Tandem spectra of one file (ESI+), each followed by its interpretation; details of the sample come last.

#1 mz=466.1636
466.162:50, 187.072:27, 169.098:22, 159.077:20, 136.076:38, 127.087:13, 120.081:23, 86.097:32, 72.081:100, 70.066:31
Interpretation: Fragments with one fitting formula: 169.098 C8H13N2O2+, 159.077 C6H11N2O3+, 136.076 C8H10NO+, 127.087 C6H11N2O+, 120.081 C8H10N+, 86.097 C5H12N+, 72.081 C4H10N+, 70.066 C4H8N+. Commonly read as 136.076 (tyrosine immonium), 120.081 (phenylalanine immonium), 86.097 (leucine or isoleucine immonium), though other structures fit. No formula scored well. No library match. RT = 1.5 min

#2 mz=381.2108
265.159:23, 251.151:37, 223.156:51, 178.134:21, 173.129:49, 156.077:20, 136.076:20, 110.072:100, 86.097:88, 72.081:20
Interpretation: C16H30N4NaO5+; most likely C16H30N4O5 as [M+Na]+. No structure assigned. RT = 1.9 min.
Fragment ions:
- m/z 72.081 C4H10N+
- m/z 86.097 C5H12N+
- m/z 110.072 C5H8N3+
- m/z 136.076 C8H10NO+
- m/z 156.077 C6H10N3O2+
- m/z 173.129 C8H17N2O2+
- m/z 178.134 C10H16N3+
- m/z 223.156 C11H19N4O+
- m/z 251.151 C12H19N4O2+
Possible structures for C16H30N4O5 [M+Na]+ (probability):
- Ile-Gln-Val, CCC(C)C(N)C(=O)NC(CCC(N)=O)C(=O)NC(C(=O)O)C(C)C, p=14%
- Leu-Gln-Val, CC(C)CC(N)C(=O)NC(CCC(N)=O)C(=O)NC(C(=O)O)C(C)C, p=3%
- other, p=83%

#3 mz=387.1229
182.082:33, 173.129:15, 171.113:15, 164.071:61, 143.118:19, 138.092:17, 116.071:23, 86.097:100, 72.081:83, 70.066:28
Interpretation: Tentative formulas, best first: C16H23N2O7S+ (score 0.73, explains 97%). The first would be C16H22N2O7S as [M+H]+. Assuming C16H23N2O7S+: fragment formulas: 182.082 C9H12NO3+, 173.129 C8H17N2O2+, 171.113 C8H15N2O2+, 164.071 C9H10NO2+, 143.118 C7H15N2O+, 138.092 C8H12NO+, 116.071 C5H10NO2+, 86.097 C5H12N+, 72.081 C4H10N+, 70.066 C4H8N+. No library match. RT = 1.9 min

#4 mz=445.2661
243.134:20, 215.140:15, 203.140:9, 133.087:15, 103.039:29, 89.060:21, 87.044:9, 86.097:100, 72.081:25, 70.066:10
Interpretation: C20H37N4O7+; most likely C20H36N4O7 as [M+H]+. No structure assigned. RT = 2.1 min.
Fragment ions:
- m/z 70.066 C4H8N+
- m/z 72.081 C4H10N+
- m/z 86.097 C5H12N+
- m/z 87.044 C4H7O2+
- m/z 89.060 C4H9O2+
- m/z 103.039 C4H7O3+
- m/z 133.087 C6H13O3+
- m/z 203.140 C9H19N2O3+
- m/z 215.140 C10H19N2O3+
- m/z 243.134 C11H19N2O4+

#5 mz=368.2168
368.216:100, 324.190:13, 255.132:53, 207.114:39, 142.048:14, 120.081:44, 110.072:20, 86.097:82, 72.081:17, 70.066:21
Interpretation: Fragments with one fitting formula: 120.081 C8H10N+, 110.072 C5H8N3+, 86.097 C5H12N+, 72.081 C4H10N+, 70.066 C4H8N+. Commonly read as 120.081 (phenylalanine immonium), 110.072 (histidine immonium), 86.097 (leucine or isoleucine immonium), though other structures fit. No formula scored well. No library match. RT = 2.3 min

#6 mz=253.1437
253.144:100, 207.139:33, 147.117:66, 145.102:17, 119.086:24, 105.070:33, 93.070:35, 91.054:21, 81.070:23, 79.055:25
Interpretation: Precursor loses CH2O2 to 207.139. Fragments with one fitting formula: 147.117 C11H15+, 145.102 C11H13+, 119.086 C9H11+, 105.070 C8H9+, 93.070 C7H9+, 91.054 C7H7+, 81.070 C6H9+, 79.055 C6H7+. Commonly read as 91.054 (benzyl or tropylium), though other structures fit. No formula scored well. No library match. RT = 2.3 min

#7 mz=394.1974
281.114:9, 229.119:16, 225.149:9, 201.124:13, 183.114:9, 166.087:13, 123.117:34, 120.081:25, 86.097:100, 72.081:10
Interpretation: C19H28N3O6+; most likely C19H27N3O6 as [M+H]+. No structure assigned. RT = 2.4 min.
Fragment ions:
- m/z 72.081 C4H10N+
- m/z 86.097 C5H12N+
- m/z 120.081 C8H10N+
- m/z 123.117 C9H15+
- m/z 166.087 C9H12NO2+
- m/z 183.114 C9H15N2O2+
- m/z 201.124 C9H17N2O3+
- m/z 225.149 C13H21O3+
- m/z 229.119 C10H17N2O4+
- m/z 281.114 C13H17N2O5+
Possible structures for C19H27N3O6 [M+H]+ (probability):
- Ile-Asp-Phe, CCC(C)C(N)C(=O)NC(CC(=O)O)C(=O)NC(Cc1ccccc1)C(=O)O, p=30%
- Leu-Asp-Phe, CC(C)CC(N)C(=O)NC(CC(=O)O)C(=O)NC(Cc1ccccc1)C(=O)O, p=12%
- other, p=58%

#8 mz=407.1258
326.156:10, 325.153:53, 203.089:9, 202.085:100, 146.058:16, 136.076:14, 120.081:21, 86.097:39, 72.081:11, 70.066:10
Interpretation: Fragments with one fitting formula: 136.076 C8H10NO+, 120.081 C8H10N+, 86.097 C5H12N+, 72.081 C4H10N+, 70.066 C4H8N+. Commonly read as 120.081 (phenylalanine immonium), though other structures fit. No formula scored well. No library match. RT = 2.7 min

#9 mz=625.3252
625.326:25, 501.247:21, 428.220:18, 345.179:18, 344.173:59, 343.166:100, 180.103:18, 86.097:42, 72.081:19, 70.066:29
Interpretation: Tentative composition C33H45N4O8+. This ion alone may not settle the call. RT = 2.9 min.
Fragment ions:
- m/z 70.066 C4H8N+
- m/z 72.081 C4H10N+
- m/z 86.097 C5H12N+
- m/z 180.103 C10H14NO2+
- m/z 343.166 C19H23N2O4+
- m/z 344.173 C16H26NO7+
- m/z 428.220 C23H30N3O5+
- m/z 501.247 C26H35N3O7+•
- m/z 625.326 precursor

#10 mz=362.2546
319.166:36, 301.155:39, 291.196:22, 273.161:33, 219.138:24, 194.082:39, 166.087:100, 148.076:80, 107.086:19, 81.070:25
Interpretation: Composition C18H36NO6+; not identified further. A better scan would help confirm this. RT = 2.9 min.
Fragment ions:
- m/z 81.070 C6H9+
- m/z 107.086 C8H11+
- m/z 166.087 C9H12NO2+
- m/z 194.082 C10H12NO3+
- m/z 291.196 C18H27O3+ (loss of H9NO3)

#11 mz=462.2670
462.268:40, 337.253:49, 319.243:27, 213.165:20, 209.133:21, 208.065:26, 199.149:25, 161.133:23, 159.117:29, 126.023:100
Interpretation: Tentative composition C26H40NO4S+. Possibly formed in the source. RT = 3.0 min.
Fragment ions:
- m/z 126.023 C2H8NO3S+
- m/z 159.117 C12H15+
- m/z 161.133 C12H17+
- m/z 199.149 C15H19+
- m/z 208.065 C7H14NO4S+
- m/z 209.133 C16H17+
- m/z 213.165 C16H21+
- m/z 319.243 C24H31+
- m/z 337.253 C24H33O+
- m/z 462.268 precursor

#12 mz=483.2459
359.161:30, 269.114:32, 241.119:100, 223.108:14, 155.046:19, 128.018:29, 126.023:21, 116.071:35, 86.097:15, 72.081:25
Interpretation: Fragments with one fitting formula: 155.046 C6H7N2O3+, 116.071 C5H10NO2+, 86.097 C5H12N+, 72.081 C4H10N+. Tentative formulas, best first: C22H35N4O8+ (score 0.11, explains 85%). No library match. RT = 3.2 min

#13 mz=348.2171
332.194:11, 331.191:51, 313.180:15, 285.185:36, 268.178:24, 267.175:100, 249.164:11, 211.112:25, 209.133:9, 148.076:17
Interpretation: C20H30NO4+; most likely C20H26O4 as [M+NH4]+. No structure assigned. RT = 3.2 min.
Fragment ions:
- m/z 249.164 C19H21+ (loss of CH9NO4)
- m/z 267.175 C19H23O+ (loss of CH7NO3)
- m/z 285.185 C19H25O2+ (loss of CH5NO2)
- m/z 313.180 C20H25O3+ (loss of H2O + NH3)
- m/z 331.191 C20H27O4+ (loss of NH3)

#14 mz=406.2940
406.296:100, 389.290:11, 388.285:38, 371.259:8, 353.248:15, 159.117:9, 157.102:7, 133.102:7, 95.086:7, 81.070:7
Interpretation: Precursor loses H2O + NH3 to 371.259. Fragments with one fitting formula: 159.117 C12H15+, 157.102 C12H13+, 133.102 C10H13+, 95.086 C7H11+, 81.070 C6H9+. No formula scored well. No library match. RT = 3.3 min

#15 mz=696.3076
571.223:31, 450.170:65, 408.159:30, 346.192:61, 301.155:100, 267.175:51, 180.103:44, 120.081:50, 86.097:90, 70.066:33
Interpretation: C35H46N5O8S+; most likely C35H45N5O8S as [M+H]+. No structure assigned. RT = 3.4 min.
Fragment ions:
- m/z 70.066 C4H8N+
- m/z 86.097 C5H12N+
- m/z 120.081 C8H10N+
- m/z 180.103 C10H14NO2+
- m/z 450.170 C21H28N3O6S+
- m/z 571.223 C28H35N4O7S+

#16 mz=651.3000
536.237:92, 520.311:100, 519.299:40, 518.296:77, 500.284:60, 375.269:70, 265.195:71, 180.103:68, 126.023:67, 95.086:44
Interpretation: Fragments with one fitting formula: 95.086 C7H11+. No formula scored well. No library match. RT = 3.5 min

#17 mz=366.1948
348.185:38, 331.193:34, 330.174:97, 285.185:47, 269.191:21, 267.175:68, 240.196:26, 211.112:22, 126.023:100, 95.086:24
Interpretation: Probably not a sample metabolite as such: calcium adduct ion, CaC18H32NO4+. RT = 3.5 min

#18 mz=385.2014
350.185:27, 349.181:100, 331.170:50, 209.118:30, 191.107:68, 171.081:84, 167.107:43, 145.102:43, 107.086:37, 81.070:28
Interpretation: Tentative composition C23H29O5+. RT = 3.6 min.
Fragment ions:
- m/z 81.070 C6H9+
- m/z 107.086 C8H11+
- m/z 145.102 C11H13+
- m/z 167.107 C10H15O2+
- m/z 171.081 C12H11O+
- m/z 191.107 C12H15O2+
- m/z 209.118 C12H17O3+
- m/z 331.170 C23H23O2+ (loss of 3 H2O)
- m/z 349.181 C23H25O3+ (loss of 2 H2O)

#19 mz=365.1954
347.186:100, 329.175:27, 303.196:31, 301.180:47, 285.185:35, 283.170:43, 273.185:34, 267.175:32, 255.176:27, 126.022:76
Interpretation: C20H29O6+; most likely C20H28O6 as [M+H]+. No structure assigned. RT = 3.7 min.
Fragment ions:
- m/z 255.176 C18H23O+
- m/z 267.175 C19H23O+ (loss of CH6O5)
- m/z 273.185 C18H25O2+ (loss of C2H4O4)
- m/z 283.170 C19H23O2+ (loss of CH6O4)
- m/z 285.185 C19H25O2+ (loss of CH4O4)
- m/z 301.180 C19H25O3+ (loss of CH2O2 + H2O)
- m/z 303.196 C19H27O3+ (loss of CH2O3)
- m/z 329.175 C20H25O4+ (loss of 2 H2O)
- m/z 347.186 C20H27O5+ (loss of H2O)

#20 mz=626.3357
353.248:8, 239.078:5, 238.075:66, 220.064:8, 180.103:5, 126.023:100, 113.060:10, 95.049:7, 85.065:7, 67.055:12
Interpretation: Fragments with one fitting formula: 113.060 C6H9O2+, 95.049 C6H7O+, 85.065 C5H9O+, 67.055 C5H7+. No formula scored well. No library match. RT = 3.8 min

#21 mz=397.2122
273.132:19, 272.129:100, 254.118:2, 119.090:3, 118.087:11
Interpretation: Tentative composition C23H29N2O4+. RT = 3.8 min.
Fragment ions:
- m/z 118.087 C5H12NO2+
- m/z 272.129 C16H18NO3+

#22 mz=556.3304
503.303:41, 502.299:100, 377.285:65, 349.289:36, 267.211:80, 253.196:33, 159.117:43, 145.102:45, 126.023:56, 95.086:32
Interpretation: C29H50NO7S+; most likely C29H49NO7S as [M+H]+. No structure assigned. RT = 4.0 min.
Fragment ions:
- m/z 95.086 C7H11+
- m/z 126.023 C2H8NO3S+
- m/z 145.102 C11H13+
- m/z 159.117 C12H15+
- m/z 253.196 C19H25+
- m/z 267.211 C20H27+
- m/z 349.289 C26H37+
- m/z 377.285 C27H37O+
- m/z 502.299 C29H44NO4S+ (loss of 3 H2O)

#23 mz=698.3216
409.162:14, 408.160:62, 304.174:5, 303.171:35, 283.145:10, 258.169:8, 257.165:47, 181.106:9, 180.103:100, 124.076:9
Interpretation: Tentative composition C35H48N5O8S+. RT = 4.1 min.
Fragment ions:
- m/z 124.076 C7H10NO+
- m/z 180.103 C10H14NO2+
- m/z 257.165 C16H21N2O+
- m/z 303.171 C17H23N2O3+
- m/z 408.160 C19H26N3O5S+

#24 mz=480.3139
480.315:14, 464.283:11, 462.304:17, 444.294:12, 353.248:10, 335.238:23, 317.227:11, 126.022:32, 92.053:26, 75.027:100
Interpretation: Composition C27H46NO4S+; not identified further. A better scan would help confirm this. RT = 4.1 min.
Fragment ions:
- m/z 75.027 C3H7S+
- m/z 92.053 C3H10NS+
- m/z 126.022 C2H8NO3S+
- m/z 317.227 C24H29+
- m/z 335.238 C24H31O+
- m/z 353.248 C24H33O2+
- m/z 444.294 C27H42NO2S+ (loss of 2 H2O)
- m/z 462.304 C27H44NO3S+ (loss of H2O)
- m/z 464.283 C26H42NO4S+ (loss of CH4)
- m/z 480.315 precursor
Possible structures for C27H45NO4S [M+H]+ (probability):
- CSCCNC(=O)CCC(C)C1CCC2C3C(=O)CC4CC(O)CCC4(C)C3CC(O)C12C, p=27%
- CSCCNC(=O)CCC(C)C1CCC2C3C(=O)C(O)C4CC(O)CCC4(C)C3CCC12C (in silico), p=9%
- other, p=64%

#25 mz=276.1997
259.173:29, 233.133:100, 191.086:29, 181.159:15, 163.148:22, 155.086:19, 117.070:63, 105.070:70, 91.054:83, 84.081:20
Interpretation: Precursor loses NH3 to 259.173. Fragments with one fitting formula: 84.081 C5H10N+. Commonly read as 84.081 (lysine or pipecolate immonium), though other structures fit. No formula scored well. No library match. RT = 4.2 min

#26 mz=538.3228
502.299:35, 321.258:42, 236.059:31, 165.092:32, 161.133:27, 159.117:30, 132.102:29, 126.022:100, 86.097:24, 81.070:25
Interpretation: [M+H-2H2O]+ of C29H51NO8S; a weak lead is CC(CCC(O)C(C)C(=O)NCCS(=O)(=O)O)C1CCC2C3C(O)CC4CC(O)CCC4(C)C3CC(O)C12C or something close to it. RT = 4.2 min.
Fragment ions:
- m/z 81.070 C6H9+
- m/z 86.097 C5H12N+
- m/z 126.022 C2H8NO3S+
- m/z 132.102 C6H14NO2+
- m/z 159.117 C12H15+
- m/z 161.133 C12H17+
- m/z 165.092 C10H13O2+
- m/z 236.059 C8H14NO5S+
- m/z 321.258 C24H33+
- m/z 502.299 C29H44NO4S+ (loss of 2 H2O)

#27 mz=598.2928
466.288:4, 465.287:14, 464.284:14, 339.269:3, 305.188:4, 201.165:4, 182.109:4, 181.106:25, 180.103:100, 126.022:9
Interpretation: Likely Taurochenodeoxycholic acid 3-sulfate, CC(CCC(=O)NCCS(=O)(=O)O)C1CCC2C3C(O)CC4CC(OS(=O)(=O)O)CCC4(C)C3CCC12C or a close isomer (C26H45NO9S2, [M+NH4]+). What was isolated is the M+1 isotope of that ion. RT = 4.6 min

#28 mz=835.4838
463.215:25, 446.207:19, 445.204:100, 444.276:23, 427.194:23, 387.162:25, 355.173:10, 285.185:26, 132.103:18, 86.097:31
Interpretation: Fragments with one fitting formula: 132.103 C6H14NO2+, 86.097 C5H12N+. Commonly read as 86.097 (leucine or isoleucine immonium), though other structures fit. No formula scored well. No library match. RT = 4.7 min

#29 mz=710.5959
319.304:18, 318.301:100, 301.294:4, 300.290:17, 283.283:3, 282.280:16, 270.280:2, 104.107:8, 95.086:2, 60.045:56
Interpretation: Fragments with one fitting formula: 104.107 C5H14NO+, 60.045 C2H6NO+. Tentative formulas, best first: C42H80NO7+ (score 0.26, explains 84%). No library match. RT = 4.9 min

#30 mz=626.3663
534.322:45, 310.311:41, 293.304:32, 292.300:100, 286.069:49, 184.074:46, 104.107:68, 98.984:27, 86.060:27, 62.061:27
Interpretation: Fragments with one fitting formula: 104.107 C5H14NO+, 86.060 C4H8NO+, 62.061 C2H8NO+. Commonly read as 104.107 (choline), though other structures fit. Tentative formulas, best first: C29H57NO11P+ (score 0.13, explains 95%). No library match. RT = 5.2 min

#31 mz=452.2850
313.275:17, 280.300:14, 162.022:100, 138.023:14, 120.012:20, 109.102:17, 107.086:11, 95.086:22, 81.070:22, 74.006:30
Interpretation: Tentatively CC(=O)NC(CS(=O)CC=C(C)CCC=C(C)CCC=C(C)CCC=C(C)C)C(=O)O (C25H41NO4S, [M+H]+). RT = 5.3 min.
Fragment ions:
- m/z 74.006 C2H4NS+
- m/z 81.070 C6H9+
- m/z 95.086 C7H11+
- m/z 107.086 C8H11+
- m/z 109.102 C8H13+
- m/z 120.012 C3H6NO2S+
- m/z 138.023 C3H8NO3S+
- m/z 162.022 C5H8NO3S+
- m/z 280.300 C19H38N+
- m/z 313.275 C19H37O3+
Possible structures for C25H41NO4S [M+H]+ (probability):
- CC(=O)NC(CS(=O)CC=C(C)CCC=C(C)CCC=C(C)CCC=C(C)C)C(=O)O, p=51%
- other, p=49%

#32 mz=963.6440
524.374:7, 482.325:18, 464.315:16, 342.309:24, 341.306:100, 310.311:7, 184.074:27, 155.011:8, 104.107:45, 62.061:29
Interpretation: Likely the lipid LPE 18:0 (C23H48NO7P, [2M+H]+). This ion alone may not settle the call. RT = 5.4 min.
Fragment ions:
- m/z 62.061 C2H8NO+
- m/z 104.107 C5H14NO+
- m/z 155.011 C3H8O5P+
- m/z 184.074 C5H15NO4P+
- m/z 310.311 C20H40NO+
- m/z 341.306 C21H41O3+
- m/z 464.315 C23H47NO6P+
- m/z 482.325 C23H49NO7P+

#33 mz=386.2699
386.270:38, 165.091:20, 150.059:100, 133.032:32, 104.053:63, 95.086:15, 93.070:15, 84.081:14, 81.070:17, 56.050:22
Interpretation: Composition C24H36NO3+; not identified further. A better scan would help confirm this. RT = 5.6 min

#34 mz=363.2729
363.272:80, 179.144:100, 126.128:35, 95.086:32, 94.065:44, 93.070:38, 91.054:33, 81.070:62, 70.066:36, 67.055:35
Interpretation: Tentative composition C22H36NO3+. What was isolated is the M+1 isotope of that ion. RT = 5.6 min

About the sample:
Organism: Mus musculus
Instrument: Q-Exactive
This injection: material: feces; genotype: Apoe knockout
Study: ApoEKO IHC mousegut
